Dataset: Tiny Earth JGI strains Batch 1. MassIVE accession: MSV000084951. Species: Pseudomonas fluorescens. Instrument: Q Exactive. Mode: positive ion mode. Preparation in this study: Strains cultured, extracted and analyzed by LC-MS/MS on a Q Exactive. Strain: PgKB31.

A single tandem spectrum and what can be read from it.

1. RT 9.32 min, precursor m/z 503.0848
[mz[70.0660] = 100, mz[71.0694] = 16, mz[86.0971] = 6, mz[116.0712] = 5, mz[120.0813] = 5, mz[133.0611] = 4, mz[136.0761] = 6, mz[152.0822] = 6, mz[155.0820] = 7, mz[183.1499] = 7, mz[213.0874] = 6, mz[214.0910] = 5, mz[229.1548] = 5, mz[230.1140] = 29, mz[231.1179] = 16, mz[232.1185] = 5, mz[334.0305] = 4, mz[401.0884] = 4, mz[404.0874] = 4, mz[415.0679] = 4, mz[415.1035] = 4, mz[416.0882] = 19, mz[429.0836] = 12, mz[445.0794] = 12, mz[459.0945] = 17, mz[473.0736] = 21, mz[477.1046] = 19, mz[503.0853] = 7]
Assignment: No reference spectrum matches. No confident formula. Precursor loses CH2O to 473.0736, CO2 to 459.0945, C2H2O3 to 429.0836. Low-mass fragments fit 155.0820 C7H11N2O2+, 152.0822 C7H10N3O+, 136.0761 C8H10NO+, 86.0971 C5H12N+.
